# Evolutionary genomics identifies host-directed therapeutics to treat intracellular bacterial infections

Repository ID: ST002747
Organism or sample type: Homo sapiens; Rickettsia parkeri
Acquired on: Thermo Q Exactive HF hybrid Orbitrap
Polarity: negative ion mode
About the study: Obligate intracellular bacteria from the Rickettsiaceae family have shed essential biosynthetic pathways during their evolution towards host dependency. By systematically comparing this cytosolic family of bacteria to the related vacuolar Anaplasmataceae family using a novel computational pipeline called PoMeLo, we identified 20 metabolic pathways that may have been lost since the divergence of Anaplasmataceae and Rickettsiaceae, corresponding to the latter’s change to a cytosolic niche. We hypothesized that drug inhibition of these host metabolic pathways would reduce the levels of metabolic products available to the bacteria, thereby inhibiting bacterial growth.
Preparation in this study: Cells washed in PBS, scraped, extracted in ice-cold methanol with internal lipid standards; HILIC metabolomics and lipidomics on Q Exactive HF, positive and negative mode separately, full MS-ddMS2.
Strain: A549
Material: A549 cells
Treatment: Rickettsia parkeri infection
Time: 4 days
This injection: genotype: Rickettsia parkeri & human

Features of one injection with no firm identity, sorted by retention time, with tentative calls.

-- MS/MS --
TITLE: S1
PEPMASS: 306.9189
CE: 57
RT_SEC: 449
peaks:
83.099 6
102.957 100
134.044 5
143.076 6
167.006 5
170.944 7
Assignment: Reads as salt cluster ion (C4H4O8ClNa4-). This scan alone may not settle the call. Confidence 0.95.

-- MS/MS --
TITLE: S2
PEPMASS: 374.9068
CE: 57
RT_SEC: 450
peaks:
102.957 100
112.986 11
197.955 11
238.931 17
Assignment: Reads as salt cluster ion (C5H5O10ClNa5-). This scan alone may not settle the call. Confidence 0.95.

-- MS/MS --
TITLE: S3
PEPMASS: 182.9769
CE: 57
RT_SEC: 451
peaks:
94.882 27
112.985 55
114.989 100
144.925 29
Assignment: Reads as inorganic or metal-containing ion. Confidence 0.65.
